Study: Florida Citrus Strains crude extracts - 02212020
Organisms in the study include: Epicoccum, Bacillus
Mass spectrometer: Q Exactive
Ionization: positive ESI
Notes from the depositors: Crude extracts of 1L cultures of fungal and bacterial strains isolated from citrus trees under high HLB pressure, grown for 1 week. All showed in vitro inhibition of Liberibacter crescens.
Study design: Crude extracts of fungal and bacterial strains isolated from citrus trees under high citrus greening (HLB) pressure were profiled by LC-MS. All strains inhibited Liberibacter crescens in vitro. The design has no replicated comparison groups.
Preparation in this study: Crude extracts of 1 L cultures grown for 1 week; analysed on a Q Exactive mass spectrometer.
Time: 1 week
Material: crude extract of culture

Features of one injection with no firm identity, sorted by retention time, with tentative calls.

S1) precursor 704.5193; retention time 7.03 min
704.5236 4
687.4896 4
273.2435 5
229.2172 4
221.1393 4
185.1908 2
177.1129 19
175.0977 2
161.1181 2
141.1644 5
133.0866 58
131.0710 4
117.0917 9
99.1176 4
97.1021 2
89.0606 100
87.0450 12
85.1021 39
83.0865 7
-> [M+NH4]+ of C34H70O13; a weak lead is CCCCCCCCCCOCCOCCOCCOCCOCCOCCOCCOCCOCCOCCOCCOCCO or something close to it. Class: Organooxygen compounds.
Candidates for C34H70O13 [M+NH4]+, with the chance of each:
CCCCCCCCCCOCCOCCOCCOCCOCCOCCOCCOCCOCCOCCOCCOCCO, p=0.54
none of these, p=0.46
Peaks:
704.5236 precursor
273.2435 C16H33O3+
229.2172 C14H29O2+
221.1393 C10H21O5+
177.1129 C8H17O4+
141.1644 C10H21+
133.0866 C6H13O3+
117.0917 C6H13O2+
99.1176 C7H15+
89.0606 C4H9O2+
87.0450 C4H7O2+
85.1021 C6H13+
83.0865 C6H11+

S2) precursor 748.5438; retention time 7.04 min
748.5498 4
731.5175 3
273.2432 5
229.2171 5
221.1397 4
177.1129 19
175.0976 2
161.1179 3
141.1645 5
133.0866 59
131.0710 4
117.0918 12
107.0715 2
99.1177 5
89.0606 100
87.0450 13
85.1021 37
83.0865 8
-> [M+NH4]+ of C36H74O14; a weak lead is CCCCCCCCCCOCCOCCOCCOCCOCCOCCOCCOCCOCCOCCOCCOCCOCCO or something close to it. Class: Organooxygen compounds.
Candidates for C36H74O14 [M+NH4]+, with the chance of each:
CCCCCCCCCCOCCOCCOCCOCCOCCOCCOCCOCCOCCOCCOCCOCCOCCO, p=0.59
none of these, p=0.41
Peaks:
748.5498 precursor
273.2432 C16H33O3+
229.2171 C14H29O2+
221.1397 C10H21O5+
177.1129 C8H17O4+
141.1645 C10H21+
133.0866 C6H13O3+
117.0918 C6H13O2+
99.1177 C7H15+
89.0606 C4H9O2+
87.0450 C4H7O2+
85.1021 C6H13+
83.0865 C6H11+

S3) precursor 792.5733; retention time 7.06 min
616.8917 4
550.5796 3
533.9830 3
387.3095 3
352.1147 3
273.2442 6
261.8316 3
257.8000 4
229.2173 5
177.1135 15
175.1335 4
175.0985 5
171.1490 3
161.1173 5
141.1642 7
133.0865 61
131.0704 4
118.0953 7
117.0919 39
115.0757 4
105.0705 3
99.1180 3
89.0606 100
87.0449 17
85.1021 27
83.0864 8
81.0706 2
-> [M+NH4]+ of C38H78O15; a weak lead is CCCCCCCCCCOCCOCCOCCOCCOCCOCCOCCOCCOCCOCCOCCOCCOCCOCCO or something close to it. Class: Organooxygen compounds.
Candidates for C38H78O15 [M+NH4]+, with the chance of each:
CCCCCCCCCCOCCOCCOCCOCCOCCOCCOCCOCCOCCOCCOCCOCCOCCOCCO, p=0.67
none of these, p=0.33
Peaks:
273.2442 C16H33O3+
229.2173 C14H29O2+
177.1135 C8H17O4+
175.1335 C9H19O3+
161.1173 C8H17O3+
141.1642 C10H21+
133.0865 C6H13O3+
117.0919 C6H13O2+
89.0606 C4H9O2+
87.0449 C4H7O2+
85.1021 C6H13+
83.0864 C6H11+

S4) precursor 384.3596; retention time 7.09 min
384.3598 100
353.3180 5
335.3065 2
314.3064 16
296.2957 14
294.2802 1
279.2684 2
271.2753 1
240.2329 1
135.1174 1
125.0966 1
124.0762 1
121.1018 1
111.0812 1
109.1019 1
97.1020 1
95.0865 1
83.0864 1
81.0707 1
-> Losses from the precursor: CH5N to 353.3180. Formula candidates: C22H46N3O2+ (score 0.82, explains 100%). The first would be C22H45N3O2 as [M+H]+. Under C22H46N3O2+: main product ions: 353.3180 C21H41N2O2+, 335.3065 C21H39N2O+, 314.3064 C19H40NO2+, 296.2957 C19H38NO+, 240.2329 C15H30NO+, 124.0762 C7H10NO+, 109.1019 C8H13+, 97.1020 C7H13+, 95.0865 C7H11+, 83.0864 C6H11+, 81.0707 C6H9+. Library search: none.

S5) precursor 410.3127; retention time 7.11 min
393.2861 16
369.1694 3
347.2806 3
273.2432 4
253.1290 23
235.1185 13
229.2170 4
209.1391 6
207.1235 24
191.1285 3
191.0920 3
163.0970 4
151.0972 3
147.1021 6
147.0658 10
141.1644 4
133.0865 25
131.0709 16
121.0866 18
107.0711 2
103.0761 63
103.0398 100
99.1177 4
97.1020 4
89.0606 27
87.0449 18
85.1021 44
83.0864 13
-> [M+NH4]+ of C20H40O7; a weak lead is 2-[2-[2-[2-(2-decoxyethoxy)ethoxy]ethoxy]ethoxy]acetic acid, CCCCCCCCCCOCCOCCOCCOCCOCC(=O)O or something close to it. Class: Carboxylic acids and derivatives.
Candidates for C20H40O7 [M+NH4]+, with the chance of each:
2-[2-[2-[2-(2-decoxyethoxy)ethoxy]ethoxy]ethoxy]acetic acid, CCCCCCCCCCOCCOCCOCCOCCOCC(=O)O, p=0.63
none of these, p=0.37
Peaks:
393.2861 C20H41O7+
273.2432 C16H33O3+
253.1290 C10H21O7+
229.2170 C14H29O2+
209.1391 C9H21O5+
207.1235 C9H19O5+
163.0970 C7H15O4+
147.1021 C7H15O3+
147.0658 C6H11O4+
141.1644 C10H21+
133.0865 C6H13O3+
131.0709 C6H11O3+
121.0866 C5H13O3+
103.0761 C5H11O2+
103.0398 C4H7O3+
89.0606 C4H9O2+
87.0449 C4H7O2+
85.1021 C6H13+
83.0864 C6H11+

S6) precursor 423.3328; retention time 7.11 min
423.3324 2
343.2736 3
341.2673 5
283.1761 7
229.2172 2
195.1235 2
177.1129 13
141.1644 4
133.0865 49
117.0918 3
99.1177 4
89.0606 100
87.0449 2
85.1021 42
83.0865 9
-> [M+H]+ of C22H46O7; a weak lead is CCCCCCCCCCOCCOCCOCCOCCOCCOCCO or something close to it. Class: Organooxygen compounds.
Candidates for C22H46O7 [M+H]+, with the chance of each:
CCCCCCCCCCOCCOCCOCCOCCOCCOCCO, p=0.63
CCCCCC(CCC)COCCOCCOCCOCCOCCOCCO, p=0.05
none of these, p=0.32
Peaks:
423.3324 precursor
283.1761 C12H27O7+
177.1129 C8H17O4+
133.0865 C6H13O3+
99.1177 C7H15+
89.0606 C4H9O2+
85.1021 C6H13+
83.0865 C6H11+

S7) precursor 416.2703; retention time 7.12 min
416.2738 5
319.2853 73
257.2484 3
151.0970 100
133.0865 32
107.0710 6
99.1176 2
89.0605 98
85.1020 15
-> [M+NH4]+ of C18H38O7S; a weak lead is 2-[2-(2-dodecoxyethoxy)ethoxy]ethyl hydrogen sulfate, CCCCCCCCCCCCOCCOCCOCCOS(=O)(=O)O or something close to it. Class: Organic sulfuric acids and derivatives.
Candidates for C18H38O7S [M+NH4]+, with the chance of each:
2-[2-(2-dodecoxyethoxy)ethoxy]ethyl hydrogen sulfate, CCCCCCCCCCCCOCCOCCOCCOS(=O)(=O)O, p=0.41
none of these, p=0.59
Peaks:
416.2738 precursor
319.2853 C18H39O4+
151.0970 C6H15O4+
133.0865 C6H13O3+
107.0710 C4H11O3+
89.0605 C4H9O2+
85.1020 C6H13+

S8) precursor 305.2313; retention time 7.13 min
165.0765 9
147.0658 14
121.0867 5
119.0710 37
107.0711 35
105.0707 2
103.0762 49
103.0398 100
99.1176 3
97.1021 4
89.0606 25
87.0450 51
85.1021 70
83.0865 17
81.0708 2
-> Small ions: 119.0710 C5H11O3+, 107.0711 C4H11O3+, 103.0762 C5H11O2+, 103.0398 C4H7O3+, 89.0606 C4H9O2+, 87.0450 C4H7O2+, 85.1021 C6H13+, 83.0865 C6H11+. Formula: undetermined. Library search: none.

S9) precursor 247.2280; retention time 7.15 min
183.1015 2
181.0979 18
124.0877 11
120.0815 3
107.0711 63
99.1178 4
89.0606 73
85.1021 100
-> [M+H]+ of C14H30O3; a weak lead is 2-(2-decoxyethoxy)ethanol, CCCCCCCCCCOCCOCCO or something close to it. Class: Organooxygen compounds.
Candidates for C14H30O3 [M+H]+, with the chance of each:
2-(2-decoxyethoxy)ethanol, CCCCCCCCCCOCCOCCO, p=0.61
2-[2-(8-methylnonoxy)ethoxy]ethanol, CC(C)CCCCCCCOCCOCCO, p=0.05
none of these, p=0.34
Peaks:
107.0711 C4H11O3+
99.1178 C7H15+
85.1021 C6H13+

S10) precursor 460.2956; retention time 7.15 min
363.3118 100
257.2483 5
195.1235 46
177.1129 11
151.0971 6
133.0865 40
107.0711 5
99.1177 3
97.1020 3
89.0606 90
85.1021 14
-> [M+NH4]+ of C20H42O8S; probably CCCCCCCCCCCCOCCOCCOCCOCCOS(=O)(=O)O or a near isomer. Class: Organic sulfuric acids and derivatives.
Candidates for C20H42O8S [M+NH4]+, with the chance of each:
CCCCCCCCCCCCOCCOCCOCCOCCOS(=O)(=O)O, p=0.75
none of these, p=0.25
Peaks:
363.3118 C20H43O5+
257.2483 C16H33O2+
195.1235 C8H19O5+
177.1129 C8H17O4+
151.0971 C6H15O4+
133.0865 C6H13O3+
107.0711 C4H11O3+
89.0606 C4H9O2+
85.1021 C6H13+

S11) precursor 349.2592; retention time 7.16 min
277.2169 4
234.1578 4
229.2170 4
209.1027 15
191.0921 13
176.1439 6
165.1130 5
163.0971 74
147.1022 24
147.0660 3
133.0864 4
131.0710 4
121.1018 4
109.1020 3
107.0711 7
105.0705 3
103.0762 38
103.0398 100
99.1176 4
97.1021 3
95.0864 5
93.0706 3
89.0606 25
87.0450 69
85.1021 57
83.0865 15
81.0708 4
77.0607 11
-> Probably not a sample metabolite as such: magnesium adduct ion, MgC18H35N3O2+.

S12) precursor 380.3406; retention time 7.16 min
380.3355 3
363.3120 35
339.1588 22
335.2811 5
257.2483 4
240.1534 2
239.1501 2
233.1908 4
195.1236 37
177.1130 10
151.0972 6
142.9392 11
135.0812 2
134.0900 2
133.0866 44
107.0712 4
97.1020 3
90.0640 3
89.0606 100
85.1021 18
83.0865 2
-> [M+NH4]+ of C20H42O5; probably 3,6,9,12-Tetraoxatetracosan-1-ol, CCCCCCCCCCCCOCCOCCOCCOCCO or a near isomer. Class: Organooxygen compounds.
Candidates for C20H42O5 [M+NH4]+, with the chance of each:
3,6,9,12-Tetraoxatetracosan-1-ol, CCCCCCCCCCCCOCCOCCOCCOCCO, p=0.41
2-[2-[2-[2-(3-methylundecoxy)ethoxy]ethoxy]ethoxy]ethanol, CCCCCCCCC(C)CCOCCOCCOCCOCCO, p=0.06
none of these, p=0.53
Peaks:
380.3355 precursor
363.3120 C20H43O5+
335.2811 C18H39O5+
195.1236 C8H19O5+
151.0972 C6H15O4+
107.0712 C4H11O3+
85.1021 C6H13+

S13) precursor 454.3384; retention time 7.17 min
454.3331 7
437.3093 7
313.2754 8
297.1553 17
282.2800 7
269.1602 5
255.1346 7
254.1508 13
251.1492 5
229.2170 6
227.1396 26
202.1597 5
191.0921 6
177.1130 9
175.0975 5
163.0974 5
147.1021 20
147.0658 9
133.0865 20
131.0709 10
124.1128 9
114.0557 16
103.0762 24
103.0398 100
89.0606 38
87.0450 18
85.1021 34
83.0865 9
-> [M+NH4]+ of C22H44O8; a weak lead is CCCCCCCCCCOCCOCCOCCOCCOCCOCC(=O)O or something close to it. Class: Carboxylic acids and derivatives.
Candidates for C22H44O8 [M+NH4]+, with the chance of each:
CCCCCCCCCCOCCOCCOCCOCCOCCOCC(=O)O, p=0.53
none of these, p=0.47
Peaks:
313.2754 C19H37O3+
297.1553 C12H25O8+
269.1602 C11H25O7+
229.2170 C14H29O2+
202.1597 C14H20N+
191.0921 C8H15O5+
177.1130 C8H17O4+
175.0975 C8H15O4+
163.0974 C7H15O4+
147.1021 C7H15O3+
147.0658 C6H11O4+
133.0865 C6H13O3+
131.0709 C6H11O3+
103.0762 C5H11O2+
103.0398 C4H7O3+
89.0606 C4H9O2+
87.0450 C4H7O2+
85.1021 C6H13+
83.0865 C6H11+

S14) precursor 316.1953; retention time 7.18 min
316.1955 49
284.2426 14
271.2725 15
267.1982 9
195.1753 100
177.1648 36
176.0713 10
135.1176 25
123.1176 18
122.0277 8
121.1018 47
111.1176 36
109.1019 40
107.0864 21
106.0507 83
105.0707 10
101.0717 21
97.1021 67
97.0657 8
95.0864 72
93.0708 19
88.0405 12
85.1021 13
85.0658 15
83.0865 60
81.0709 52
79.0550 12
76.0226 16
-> Likely formula C16H29NO3S ([M+H]+, ion C16H30NO3S+).
Peaks:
316.1955 precursor
195.1753 C13H23O+
177.1648 C13H21+
135.1176 C10H15+
123.1176 C9H15+
122.0277 C3H8NO2S+
121.1018 C9H13+
111.1176 C8H15+
109.1019 C8H13+
107.0864 C8H11+
106.0507 C3H8NO3+
105.0707 C8H9+
97.1021 C7H13+
97.0657 C6H9O+
95.0864 C7H11+
93.0708 C7H9+
88.0405 C3H6NO2+
85.1021 C6H13+
85.0658 C5H9O+
83.0865 C6H11+
81.0709 C6H9+
79.0550 C6H7+
76.0226 C2H6NS+

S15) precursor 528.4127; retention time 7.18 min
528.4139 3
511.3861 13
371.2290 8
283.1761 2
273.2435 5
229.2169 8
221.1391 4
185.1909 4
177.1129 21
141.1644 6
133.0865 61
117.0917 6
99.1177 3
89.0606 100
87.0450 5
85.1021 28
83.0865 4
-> [M+NH4]+ of C26H54O9; a weak lead is CCCCCCCCCCOCCOCCOCCOCCOCCOCCOCCOCCO or something close to it. Class: Organooxygen compounds.
Candidates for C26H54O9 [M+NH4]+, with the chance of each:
CCCCCCCCCCOCCOCCOCCOCCOCCOCCOCCOCCO, p=0.70
none of these, p=0.30
Peaks:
528.4139 precursor
511.3861 C26H55O9+
371.2290 C16H35O9+
273.2435 C16H33O3+
229.2169 C14H29O2+
221.1391 C10H21O5+
177.1129 C8H17O4+
141.1644 C10H21+
133.0865 C6H13O3+
117.0917 C6H13O2+
89.0606 C4H9O2+
87.0450 C4H7O2+
85.1021 C6H13+

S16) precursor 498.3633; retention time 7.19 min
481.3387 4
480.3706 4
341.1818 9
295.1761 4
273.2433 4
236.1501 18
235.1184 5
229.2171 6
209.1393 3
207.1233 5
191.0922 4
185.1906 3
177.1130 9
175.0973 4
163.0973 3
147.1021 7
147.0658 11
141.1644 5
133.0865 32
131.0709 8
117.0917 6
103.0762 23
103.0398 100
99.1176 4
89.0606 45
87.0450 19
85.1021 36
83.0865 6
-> Best ion formula, uncertain: C24H52NO9+. This scan alone may not settle the call.
Candidates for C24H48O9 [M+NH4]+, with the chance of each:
CCCCCCCCCCOCCOCCOCCOCCOCCOCCOCC(=O)O, p=0.43
none of these, p=0.57
Peaks:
481.3387 C24H49O9+
341.1818 C14H29O9+
273.2433 C16H33O3+
236.1501 C10H22NO5+
235.1184 C10H19O6+
229.2171 C14H29O2+
207.1233 C9H19O5+
191.0922 C8H15O5+
177.1130 C8H17O4+
175.0973 C8H15O4+
147.1021 C7H15O3+
147.0658 C6H11O4+
141.1644 C10H21+
133.0865 C6H13O3+
131.0709 C6H11O3+
117.0917 C6H13O2+
103.0762 C5H11O2+
103.0398 C4H7O3+
99.1176 C7H15+
89.0606 C4H9O2+
87.0450 C4H7O2+
85.1021 C6H13+
83.0865 C6H11+

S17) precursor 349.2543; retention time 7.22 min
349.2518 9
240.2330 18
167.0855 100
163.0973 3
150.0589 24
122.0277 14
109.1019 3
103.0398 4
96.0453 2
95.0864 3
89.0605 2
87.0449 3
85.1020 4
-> Formula: undetermined. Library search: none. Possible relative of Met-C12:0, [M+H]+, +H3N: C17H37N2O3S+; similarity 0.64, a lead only.

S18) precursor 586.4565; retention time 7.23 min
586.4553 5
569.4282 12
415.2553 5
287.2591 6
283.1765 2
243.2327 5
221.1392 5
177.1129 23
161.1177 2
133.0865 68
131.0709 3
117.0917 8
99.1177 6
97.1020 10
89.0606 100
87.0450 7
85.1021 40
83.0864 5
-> [M+NH4]+ of C29H60O10; a weak lead is CCCCCCCCCCCOCCOCCOCCOCCOCCOCCOCCOCCOCCO or something close to it. Class: Organooxygen compounds.
Candidates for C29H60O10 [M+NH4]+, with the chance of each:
CCCCCCCCCCCOCCOCCOCCOCCOCCOCCOCCOCCOCCO, p=0.60
none of these, p=0.40
Peaks:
586.4553 precursor
569.4282 C29H61O10+
415.2553 C18H39O10+
287.2591 C17H35O3+
243.2327 C15H31O2+
221.1392 C10H21O5+
177.1129 C8H17O4+
133.0865 C6H13O3+
117.0917 C6H13O2+
99.1177 C7H15+
97.1020 C7H13+
89.0606 C4H9O2+
87.0450 C4H7O2+
85.1021 C6H13+
83.0864 C6H11+

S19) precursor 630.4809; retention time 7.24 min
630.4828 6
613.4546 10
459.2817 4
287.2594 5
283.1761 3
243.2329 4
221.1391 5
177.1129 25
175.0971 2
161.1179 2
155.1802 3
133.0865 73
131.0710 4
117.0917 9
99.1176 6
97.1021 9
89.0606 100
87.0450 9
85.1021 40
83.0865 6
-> [M+NH4]+ of C31H64O11; a weak lead is CCCCCCCCCCCOCCOCCOCCOCCOCCOCCOCCOCCOCCOCCO or something close to it. Class: Organooxygen compounds.
Candidates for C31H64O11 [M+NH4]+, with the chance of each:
CCCCCCCCCCCOCCOCCOCCOCCOCCOCCOCCOCCOCCOCCO, p=0.58
none of these, p=0.42
Peaks:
630.4828 precursor
613.4546 C31H65O11+
459.2817 C20H43O11+
287.2594 C17H35O3+
243.2329 C15H31O2+
221.1391 C10H21O5+
177.1129 C8H17O4+
133.0865 C6H13O3+
117.0917 C6H13O2+
99.1176 C7H15+
97.1021 C7H13+
89.0606 C4H9O2+
87.0450 C4H7O2+
85.1021 C6H13+
83.0865 C6H11+
